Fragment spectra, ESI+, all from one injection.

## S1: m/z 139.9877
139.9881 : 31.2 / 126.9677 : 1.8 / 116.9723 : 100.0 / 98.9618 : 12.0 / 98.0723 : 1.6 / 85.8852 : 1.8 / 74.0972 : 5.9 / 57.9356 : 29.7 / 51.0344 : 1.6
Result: Reads as inorganic or metal-containing ion. A better scan would help confirm this. Confidence 0.78. Observed at 3.2 min.

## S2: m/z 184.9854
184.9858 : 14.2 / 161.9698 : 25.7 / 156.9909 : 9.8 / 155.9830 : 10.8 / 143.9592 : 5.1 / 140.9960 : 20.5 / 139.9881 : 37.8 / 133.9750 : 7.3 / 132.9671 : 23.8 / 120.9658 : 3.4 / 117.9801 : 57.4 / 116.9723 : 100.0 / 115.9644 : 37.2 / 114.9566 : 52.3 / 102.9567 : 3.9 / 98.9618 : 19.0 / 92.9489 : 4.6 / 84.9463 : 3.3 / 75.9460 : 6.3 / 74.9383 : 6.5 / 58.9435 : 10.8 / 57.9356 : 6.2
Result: Reads as inorganic or metal-containing ion. Confidence 0.80. Observed at 3.2 min.

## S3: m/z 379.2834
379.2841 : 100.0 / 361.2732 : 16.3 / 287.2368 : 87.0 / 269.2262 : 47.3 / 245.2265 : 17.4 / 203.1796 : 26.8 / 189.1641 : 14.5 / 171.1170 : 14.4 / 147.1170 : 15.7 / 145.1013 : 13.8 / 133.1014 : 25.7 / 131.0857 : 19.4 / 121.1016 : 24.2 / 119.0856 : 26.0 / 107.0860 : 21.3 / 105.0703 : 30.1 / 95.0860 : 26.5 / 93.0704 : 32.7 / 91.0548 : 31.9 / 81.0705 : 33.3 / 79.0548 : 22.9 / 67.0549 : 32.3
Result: Main product ions: 93.0704 C7H9+, 81.0705 C6H9+. Ion formula C23H39O4+; adduct and structure open. Confidence 1.00. Observed at 3.2 min.

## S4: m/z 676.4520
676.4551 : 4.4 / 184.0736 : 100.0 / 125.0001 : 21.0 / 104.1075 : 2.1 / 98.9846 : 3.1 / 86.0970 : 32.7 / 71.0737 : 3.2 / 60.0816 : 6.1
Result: Peaks explained: 184.0736 C5H15NO4P+, 86.0970 C5H12N+. Best ion formula, uncertain: C35H67NO9P+. Observed at 3.1 min.

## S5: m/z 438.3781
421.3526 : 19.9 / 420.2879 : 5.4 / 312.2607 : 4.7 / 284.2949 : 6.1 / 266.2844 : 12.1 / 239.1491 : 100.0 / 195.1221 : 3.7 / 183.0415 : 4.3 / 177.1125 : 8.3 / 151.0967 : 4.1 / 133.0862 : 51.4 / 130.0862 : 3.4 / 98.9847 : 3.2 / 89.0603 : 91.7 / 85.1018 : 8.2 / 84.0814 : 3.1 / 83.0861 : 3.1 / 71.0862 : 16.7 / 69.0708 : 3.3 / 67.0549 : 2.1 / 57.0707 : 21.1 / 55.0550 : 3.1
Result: Assigned ions: 421.3526 C23H49O6+, 239.1491 C10H23O6+, 71.0862 C5H11+, 57.0707 C4H9+. C23H52NO6+; most likely C23H48O6 as [M+NH4]+. No structure assigned. Confidence 0.86. Observed at 3.2 min.
Structure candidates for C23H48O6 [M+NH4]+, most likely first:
  2-[2-[2-[2-(2-tridecoxyethoxy)ethoxy]ethoxy]ethoxy]ethanol, CCCCCCCCCCCCCOCCOCCOCCOCCOCCO 0.20
  CCCCCCCCCCCC(C)OCCOCCOCCOCCOCCO (in silico) 0.11
  not listed 0.69

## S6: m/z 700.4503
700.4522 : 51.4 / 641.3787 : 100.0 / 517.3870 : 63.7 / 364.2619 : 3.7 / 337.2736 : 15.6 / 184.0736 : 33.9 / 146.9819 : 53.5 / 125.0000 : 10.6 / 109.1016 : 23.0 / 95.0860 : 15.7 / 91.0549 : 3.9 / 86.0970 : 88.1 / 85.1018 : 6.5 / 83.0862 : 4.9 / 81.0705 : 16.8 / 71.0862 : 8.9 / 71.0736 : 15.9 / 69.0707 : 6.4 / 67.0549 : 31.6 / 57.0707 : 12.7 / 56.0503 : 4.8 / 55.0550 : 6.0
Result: Neutral losses: C3H9N to 641.3787. Peaks explained: 641.3787 C32H59NaO9P+, 517.3870 C30H54NaO5+, 146.9819 C2H5NaO4P+, 86.0970 C5H12N+. Likely the lipid PC 27:1;O (C35H68NO9P, [M+Na]+). Confidence 0.74. Observed at 3.2 min.

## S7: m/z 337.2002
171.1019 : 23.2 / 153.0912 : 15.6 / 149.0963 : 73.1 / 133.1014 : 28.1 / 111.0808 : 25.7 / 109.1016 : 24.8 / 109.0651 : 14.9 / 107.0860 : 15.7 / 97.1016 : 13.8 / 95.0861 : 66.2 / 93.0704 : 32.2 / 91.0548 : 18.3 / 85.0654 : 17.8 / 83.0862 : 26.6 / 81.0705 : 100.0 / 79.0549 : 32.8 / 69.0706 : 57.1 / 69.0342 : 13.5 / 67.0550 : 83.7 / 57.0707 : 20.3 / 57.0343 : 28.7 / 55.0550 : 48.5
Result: Peaks explained: 149.0963 C10H13O+, 81.0705 C6H9+, 67.0550 C5H7+. C19H29O5+; most likely C19H28O5 as [M+H]+. No structure assigned. Confidence 0.90. Observed at 3.2 min.

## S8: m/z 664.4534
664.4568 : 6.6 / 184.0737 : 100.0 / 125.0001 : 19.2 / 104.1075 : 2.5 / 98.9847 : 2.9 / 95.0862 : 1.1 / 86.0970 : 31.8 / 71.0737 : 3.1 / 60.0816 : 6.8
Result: Assigned ions: 184.0737 C5H15NO4P+, 125.0001 C2H6O4P+, 86.0970 C5H12N+. Likely the lipid PC 26:1;O (C34H66NO9P, [M+H]+). Confidence 0.78. Observed at 3.2 min.

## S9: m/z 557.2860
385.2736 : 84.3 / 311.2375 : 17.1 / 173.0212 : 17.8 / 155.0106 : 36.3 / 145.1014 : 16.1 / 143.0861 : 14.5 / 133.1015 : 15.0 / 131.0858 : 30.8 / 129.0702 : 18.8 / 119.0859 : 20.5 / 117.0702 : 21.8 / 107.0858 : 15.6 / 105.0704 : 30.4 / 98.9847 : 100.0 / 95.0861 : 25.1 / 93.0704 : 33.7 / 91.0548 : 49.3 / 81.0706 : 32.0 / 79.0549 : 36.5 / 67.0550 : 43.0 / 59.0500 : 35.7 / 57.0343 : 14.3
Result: Peaks explained: 155.0106 C3H8O5P+, 98.9847 H4O4P+, 91.0548 C7H7+, 79.0549 C6H7+, 67.0550 C5H7+, 59.0500 C3H7O+. A weak lead: LPG 22:6, C28H45O9P, [M+H]+. Confidence 0.62. Observed at 3.1 min.

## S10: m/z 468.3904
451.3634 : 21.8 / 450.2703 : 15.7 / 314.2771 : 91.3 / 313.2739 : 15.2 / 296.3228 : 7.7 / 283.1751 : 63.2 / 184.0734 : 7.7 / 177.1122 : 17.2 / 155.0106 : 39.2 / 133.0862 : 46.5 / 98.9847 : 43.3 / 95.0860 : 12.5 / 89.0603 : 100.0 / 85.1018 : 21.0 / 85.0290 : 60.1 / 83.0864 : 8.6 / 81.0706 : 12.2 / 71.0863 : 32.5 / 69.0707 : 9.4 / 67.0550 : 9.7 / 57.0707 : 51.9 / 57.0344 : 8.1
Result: Fragments: 283.1751 C12H27O7+, 85.0290 C4H5O2+, 57.0707 C4H9+. Likely Hexaethylene glycol monododecyl ether, CCCCCCCCCCCCOCCOCCOCCOCCOCCOCCO or a close isomer (C24H50O7, [M+NH4]+). Confidence 0.70. Observed at 3.1 min.
Structure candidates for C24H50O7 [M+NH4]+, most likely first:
  Hexaethylene glycol monododecyl ether, CCCCCCCCCCCCOCCOCCOCCOCCOCCOCCO 0.70
  not listed 0.30

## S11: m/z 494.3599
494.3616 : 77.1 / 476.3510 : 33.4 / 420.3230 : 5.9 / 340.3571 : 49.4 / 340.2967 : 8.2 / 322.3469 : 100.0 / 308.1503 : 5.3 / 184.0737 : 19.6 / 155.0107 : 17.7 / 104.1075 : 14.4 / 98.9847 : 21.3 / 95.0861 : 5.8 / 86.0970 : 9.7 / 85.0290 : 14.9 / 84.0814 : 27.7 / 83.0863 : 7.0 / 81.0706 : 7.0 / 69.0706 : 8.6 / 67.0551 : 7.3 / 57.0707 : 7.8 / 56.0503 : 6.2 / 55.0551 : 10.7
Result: Neutral losses: H2O to 476.3510. Likely the lipid LPE O-20:1 (C25H52NO6P, [M+H]+). A better scan would help confirm this. Confidence 0.77. Observed at 3.2 min.

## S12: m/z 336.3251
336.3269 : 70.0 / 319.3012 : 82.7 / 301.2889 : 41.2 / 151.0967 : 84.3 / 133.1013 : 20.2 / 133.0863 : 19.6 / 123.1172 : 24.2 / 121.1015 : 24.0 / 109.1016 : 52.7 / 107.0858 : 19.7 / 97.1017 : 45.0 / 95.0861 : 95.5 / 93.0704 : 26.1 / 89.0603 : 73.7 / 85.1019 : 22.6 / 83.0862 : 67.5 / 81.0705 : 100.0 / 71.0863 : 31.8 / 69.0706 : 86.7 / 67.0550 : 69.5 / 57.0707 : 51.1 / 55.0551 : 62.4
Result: Neutral losses: NH3 to 319.3012, H2O + NH3 to 301.2889. Assigned ions: 319.3012 C22H39O+, 95.0861 C7H11+, 83.0862 C6H11+, 81.0705 C6H9+, 69.0706 C5H9+, 67.0550 C5H7+. A weak lead: FA 22:2 amide, C22H41NO, [M+H]+. Confidence 0.61. Observed at 3.1 min.

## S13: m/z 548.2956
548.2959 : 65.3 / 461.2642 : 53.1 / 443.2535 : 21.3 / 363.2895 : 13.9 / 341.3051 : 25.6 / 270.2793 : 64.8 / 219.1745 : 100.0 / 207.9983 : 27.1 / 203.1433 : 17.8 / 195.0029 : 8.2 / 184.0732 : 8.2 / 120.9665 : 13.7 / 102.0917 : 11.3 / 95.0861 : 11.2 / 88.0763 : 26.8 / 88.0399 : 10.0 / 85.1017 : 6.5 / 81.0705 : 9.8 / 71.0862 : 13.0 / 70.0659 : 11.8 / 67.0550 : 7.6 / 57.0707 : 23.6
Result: Peaks explained: 270.2793 C17H36NO+, 219.1745 C15H23O+. A weak lead: LPS 18:0, C24H48NO9P, [M+Na]+. Confidence 0.68. Observed at 3.1 min.

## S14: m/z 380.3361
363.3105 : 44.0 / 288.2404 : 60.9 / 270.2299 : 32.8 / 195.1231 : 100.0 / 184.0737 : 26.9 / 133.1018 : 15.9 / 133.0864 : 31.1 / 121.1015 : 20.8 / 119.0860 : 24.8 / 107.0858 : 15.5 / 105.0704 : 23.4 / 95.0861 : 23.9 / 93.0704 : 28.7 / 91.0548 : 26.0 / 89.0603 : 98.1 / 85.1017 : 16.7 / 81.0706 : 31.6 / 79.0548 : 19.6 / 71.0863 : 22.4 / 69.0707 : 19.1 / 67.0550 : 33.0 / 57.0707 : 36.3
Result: Neutral losses: NH3 to 363.3105. Main product ions: 363.3105 C20H43O5+, 195.1231 C8H19O5+, 57.0707 C4H9+. [M+NH4]+ of C20H42O5; a weak lead is 3,6,9,12-Tetraoxatetracosan-1-ol, CCCCCCCCCCCCOCCOCCOCCOCCO or something close to it. Confidence 0.68. Observed at 3.1 min.
Structure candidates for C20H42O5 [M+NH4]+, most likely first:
  3,6,9,12-Tetraoxatetracosan-1-ol, CCCCCCCCCCCCOCCOCCOCCOCCO 0.68
  2-[2-[2-[2-(3-methylundecoxy)ethoxy]ethoxy]ethoxy]ethanol, CCCCCCCCC(C)CCOCCOCCOCCOCCO 0.04
  2-[2-[2-[2-(5-methylundecoxy)ethoxy]ethoxy]ethoxy]ethanol, CCCCCCC(C)CCCCOCCOCCOCCOCCO 0.04
  not listed 0.24

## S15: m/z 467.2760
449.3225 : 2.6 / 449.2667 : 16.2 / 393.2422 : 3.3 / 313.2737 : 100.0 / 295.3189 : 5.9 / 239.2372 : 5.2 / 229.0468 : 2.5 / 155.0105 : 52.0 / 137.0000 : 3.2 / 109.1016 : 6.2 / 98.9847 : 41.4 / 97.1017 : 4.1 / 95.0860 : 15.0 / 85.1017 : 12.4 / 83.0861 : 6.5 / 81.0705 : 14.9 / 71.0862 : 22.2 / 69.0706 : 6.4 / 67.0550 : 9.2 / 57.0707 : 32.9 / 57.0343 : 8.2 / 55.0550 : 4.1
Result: Neutral losses: H2O to 449.2667. Best ion formula, uncertain: C22H44O8P+. Confidence 0.68. Observed at 3.2 min.

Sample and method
Organism: Mus musculus
MS platform: Q Exactive Plus
Method: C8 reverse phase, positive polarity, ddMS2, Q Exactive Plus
Material: lung tissue
Health: influenza
Treatment: influenza A virus infection
Latitude and longitude as deposited: 35.19 N, 97.44 W
Extract: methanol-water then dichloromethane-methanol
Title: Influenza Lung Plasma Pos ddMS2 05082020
